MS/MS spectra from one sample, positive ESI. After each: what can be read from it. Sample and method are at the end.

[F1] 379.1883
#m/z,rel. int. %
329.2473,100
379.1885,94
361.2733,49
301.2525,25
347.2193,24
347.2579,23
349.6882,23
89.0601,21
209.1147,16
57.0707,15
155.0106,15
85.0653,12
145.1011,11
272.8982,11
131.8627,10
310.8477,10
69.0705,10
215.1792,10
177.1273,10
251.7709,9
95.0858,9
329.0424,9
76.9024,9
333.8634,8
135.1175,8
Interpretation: Ion formula C19H32KO5+; adduct and structure open. Another ion of the same compound would help confirm this. RT 19.2 min.

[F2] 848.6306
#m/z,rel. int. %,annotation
59.0499,100,C3H7O+
117.0912,73,C6H13O2+
184.0735,28,C9H12O4+•
175.1327,20,C9H19O3+
680.0609,15,
502.3285,13,
500.3130,13,
133.0859,13,C6H13O3+
276.3297,11,
405.9984,10,
105.0702,9,C8H9+
89.0603,8,C4H9O2+ (piece *COC(C)CO)
406.0153,8,
406.0291,6,
86.0970,6,
276.3389,6,
99.0808,6,C6H11O+
115.0754,6,C6H11O2+
569.7736,6,
185.8071,5,
233.1748,5,C12H25O4+
64.9245,5,
785.6540,5,
207.1492,5,
733.1724,5,
330.1494,5,
104.1071,5,
743.4036,5,
519.5808,4,
554.8745,4,
204.1378,4,C13H18NO+
64.9600,4,
101.0964,4,C6H13O+
369.3323,4,
509.7481,4,
64.9169,4,
Interpretation: [M+NH4]+ of C42H86O15, probably CC(O)COC(C)COC(C)COC(C)COC(C)COC(C)COC(C)COC(C)COC(C)COC(C)COC(C)COC(C)COC(C)COC(C)CO. Likely class: Organooxygen compounds. RT 19.3 min.
Chance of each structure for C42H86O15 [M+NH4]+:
- CC(O)COC(C)COC(C)COC(C)COC(C)COC(C)COC(C)COC(C)COC(C)COC(C)COC(C)COC(C)COC(C)COC(C)CO, p=0.71
- not listed, p=0.29

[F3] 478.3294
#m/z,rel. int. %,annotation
478.3290,100,precursor
86.0969,21,C5H12N+
419.2554,16,C21H40O6P+
337.2737,6,C21H37O3+
163.0153,4,C5H8O4P+
306.2793,3,C20H36NO+
124.9997,2,C2H6O4P+
184.0733,2,C5H15NO4P+
183.0240,2,
181.0258,2,C5H10O5P+
405.4290,1,
95.9394,1,
405.4583,1,
264.2351,1,
322.1670,1,
227.0194,1,
201.9897,1,
Interpretation: Ion formula C24H49NO6P+; adduct and structure open. Likely class: Glycerophospholipids. RT 19.3 min.

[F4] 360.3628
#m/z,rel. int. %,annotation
360.3621,100,precursor
119.0857,95,C9H11+
240.2684,32,C16H34N+
216.8794,5,
Interpretation: Tentatively (4-ethylphenyl)methyl-dimethyl-tetradecylazanium, CCCCCCCCCCCCCC[N+](C)(C)Cc1ccc(CC)cc1 or a related isomer (C25H46N, [M]+). RT 19.4 min.
Chance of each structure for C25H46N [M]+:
- (4-ethylphenyl)methyl-dimethyl-tetradecylazanium, CCCCCCCCCCCCCC[N+](C)(C)Cc1ccc(CC)cc1, p=0.61
- not listed, p=0.39

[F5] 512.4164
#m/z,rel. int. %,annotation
327.2891,100,
85.1018,40,C6H13+
133.0860,39,C6H13O3+
89.0602,36,C4H9O2+
155.0102,24,
71.0861,23,C5H11+
405.8589,14,
405.8423,14,
57.0706,13,C4H9+
405.9035,12,
88.0398,11,
304.3664,11,
106.0500,11,
97.1017,11,C7H13+
407.2558,10,
495.3884,10,C26H55O8+
300.9178,10,
197.9852,10,
405.8755,10,
95.0860,9,C7H11+
239.1480,9,
78.8949,9,
435.2554,8,
410.9560,8,
471.1587,8,
406.2546,8,
452.9263,8,
83.9392,8,
335.7530,8,
147.1222,8,
451.9851,8,
276.3403,8,
400.9327,8,
79.0879,8,
58.9178,7,
139.8561,7,
Interpretation: Ion formula probably C26H58NO8+. RT 19.4 min.
Chance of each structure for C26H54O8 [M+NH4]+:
- Dodecylheptaglycol, CCCCCCCCCCCCOCCOCCOCCOCCOCCOCCOCCO, p=0.38
- not listed, p=0.62

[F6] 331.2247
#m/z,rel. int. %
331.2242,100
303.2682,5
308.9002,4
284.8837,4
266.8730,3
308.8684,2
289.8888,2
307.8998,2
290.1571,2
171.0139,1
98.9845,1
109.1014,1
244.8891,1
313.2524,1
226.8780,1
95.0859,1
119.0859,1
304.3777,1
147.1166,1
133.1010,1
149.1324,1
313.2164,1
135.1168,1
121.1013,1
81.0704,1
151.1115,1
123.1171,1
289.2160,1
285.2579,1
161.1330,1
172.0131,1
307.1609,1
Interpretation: Fragments with one fitting formula: 161.1330 C12H17+, 149.1324 C11H17+, 147.1166 C11H15+, 135.1168 C10H15+, 133.1010 C10H13+, 123.1171 C9H15+, 121.1013 C9H13+, 119.0859 C9H11+, 109.1014 C8H13+, 95.0859 C7H11+, 81.0704 C6H9+. No confident formula. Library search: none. RT 19.4 min.

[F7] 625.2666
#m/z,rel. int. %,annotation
625.2651,100,precursor
581.2759,45,C34H37N4O5+
552.2355,32,C32H32N4O5+•
579.2608,22,C34H35N4O5+
565.2448,14,C33H33N4O5+
607.2565,14,C35H35N4O6+
304.3636,11,
405.6833,11,
405.7017,9,
405.7488,9,
297.0512,9,C15H9N2O5+
553.2802,8,C33H37N4O4+
64.9342,8,
59.9299,7,
474.4547,7,
304.2912,7,
405.7196,7,
248.2841,7,
140.0891,7,
600.4606,7,
92.0748,6,
71.8799,6,
180.8694,6,
123.1174,6,C9H15+
53.0565,6,
59.9681,5,
Interpretation: Ion formula probably C35H37N4O7+. Likely class: Tetrapyrroles and derivatives. RT 19.5 min.

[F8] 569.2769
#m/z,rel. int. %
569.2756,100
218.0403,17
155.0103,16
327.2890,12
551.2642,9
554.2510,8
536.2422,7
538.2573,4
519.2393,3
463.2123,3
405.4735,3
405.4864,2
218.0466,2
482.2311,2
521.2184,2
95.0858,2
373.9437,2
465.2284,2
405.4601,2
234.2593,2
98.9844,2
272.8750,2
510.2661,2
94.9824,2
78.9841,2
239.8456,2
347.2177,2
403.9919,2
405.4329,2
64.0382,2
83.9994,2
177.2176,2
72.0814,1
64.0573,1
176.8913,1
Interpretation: Fragments with one fitting formula: 95.0858 C7H11+, 72.0814 C4H10N+. Ranked ion formulas (unconfirmed): C27H46NaO9S+, score 0.12. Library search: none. RT 19.5 min.

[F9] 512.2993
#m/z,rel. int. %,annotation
327.2892,100,C20H39O3+
133.0859,20,C6H13O3+
88.0398,19,C3H6NO2+
89.0602,18,C4H9O2+
85.1017,16,C6H13+
155.0102,16,C3H8O5P+
71.0862,15,C5H11+
106.0500,9,C3H8NO3+
57.0706,8,C4H9+
177.1118,8,C8H17O4+
340.2839,7,C20H38NO3+
407.2548,6,C20H40O6P+
253.2524,6,C17H33O+
83.0860,5,C6H11+
Interpretation: A weak lead: LPS 17:0, C23H46NO9P, [M+H]+. RT 19.5 min.

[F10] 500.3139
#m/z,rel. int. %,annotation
500.3133,100,precursor
86.0969,23,C5H12N+
441.2398,15,C21H39NaO6P+
163.0152,6,
125.0001,3,
304.3777,2,
405.4059,2,
405.4197,2,
184.0734,2,
490.3979,2,
405.4326,2,
95.0861,2,C7H11+
194.9548,2,
405.3909,2,
405.3520,2,
344.9096,2,
461.5110,2,
104.1072,2,C5H14NO+
490.1263,2,
212.9263,2,
307.8739,1,
111.8587,1,
99.9407,1,
216.9303,1,
82.9592,1,
78.9502,1,
50.9061,1,
Interpretation: Ion formula probably C24H48NNaO6P+. Another ion of the same compound would help confirm this. RT 19.5 min.

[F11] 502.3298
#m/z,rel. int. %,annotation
502.3290,100,precursor
86.0970,22,C5H12N+
443.2556,13,C23H40O6P+
163.0152,9,C5H8O4P+
459.2484,4,
125.0000,3,C2H6O4P+
89.0602,3,
404.8342,3,
181.0260,3,C5H10O5P+
404.8763,2,
404.8924,2,
195.0027,2,
319.9474,2,
307.8580,2,
133.0862,2,
375.0472,2,
88.0399,2,C3H6NO2+
404.8565,2,
182.0322,2,
254.2627,2,
161.0896,2,
463.9102,2,
161.1472,2,
139.9784,2,
126.9791,2,CH4O5P+
88.0233,1,
79.9180,1,
78.9971,1,
168.8190,1,
194.2055,1,
Interpretation: Probably LPC 18:2, C26H50NO7P, as [M+H-H2O]+. RT 19.5 min.

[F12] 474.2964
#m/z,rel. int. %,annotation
431.2531,100,C20H41NaO6P+
176.9922,23,C3H7NaO5P+
413.2428,7,C20H39NaO5P+
474.2951,6,precursor
195.0027,5,C3H9NaO6P+
145.9975,5,C2H6NNaO3P+
Interpretation: A weak lead: LPE O-17:1, C22H46NO6P, [M+Na]+. RT 19.7 min.

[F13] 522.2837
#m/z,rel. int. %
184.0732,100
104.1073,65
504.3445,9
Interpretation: Ranked ion formulas (unconfirmed): C24H45NO9P+, score 0.75; C29H41NNaO6+, score 0.09. Top candidate: [M+H]+ of C24H44NO9P. Under C24H45NO9P+: main product ions: 184.0732 C5H15NO4P+, 104.1073 C5H14NO+. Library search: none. RT 19.7 min.

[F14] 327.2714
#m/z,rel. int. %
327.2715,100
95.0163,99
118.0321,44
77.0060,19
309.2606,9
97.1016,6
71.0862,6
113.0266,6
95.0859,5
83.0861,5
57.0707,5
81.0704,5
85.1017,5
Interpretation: Fragments with one fitting formula: 97.1016 C7H13+, 95.0859 C7H11+, 83.0861 C6H11+, 71.0862 C5H11+. No confident formula. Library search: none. RT 19.7 min.

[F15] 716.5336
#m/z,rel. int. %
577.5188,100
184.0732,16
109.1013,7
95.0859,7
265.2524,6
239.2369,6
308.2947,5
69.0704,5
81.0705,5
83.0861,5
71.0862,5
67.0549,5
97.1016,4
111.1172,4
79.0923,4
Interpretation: Fragments with one fitting formula: 109.1013 C8H13+, 95.0859 C7H11+. Ranked ion formulas (unconfirmed): C39H74NO10+, score 0.34. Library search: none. RT 19.7 min.

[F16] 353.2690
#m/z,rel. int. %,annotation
261.2211,100,C18H29O+
353.2673,33,precursor
135.1168,20,C10H15+
243.2107,20,C18H27+
149.1324,16,C11H17+
123.1169,16,C9H15+
95.0859,15,C7H11+
173.1324,14,C13H17+
81.0704,13,C6H9+
109.1014,13,C8H13+
121.1013,12,C9H13+
163.1480,10,C12H19+
159.1167,9,C12H15+
161.1325,8,C12H17+
187.1479,8,C14H19+
306.9051,8,
335.2577,7,C21H35O3+
147.1167,7,C11H15+
137.1325,6,C10H17+
131.0856,6,C10H11+
67.0549,6,C5H7+
107.0857,5,C8H11+
145.1010,5,C11H13+
133.1012,5,C10H13+
93.0703,5,C7H9+
177.1636,5,C13H21+
119.0858,4,C9H11+
330.0396,4,
Interpretation: A weak lead: MG 18:3, C21H36O4, [M+H]+. RT 19.8 min.

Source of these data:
Sample origin: Euploea core
Acquired on: Q Exactive
Study design: Untargeted metabolomics of a gut segment (midgut, MG1) from the butterfly Euploea core.
Data set: Euploeacore ECMG1gutsegment untargeted mzxml
Accession: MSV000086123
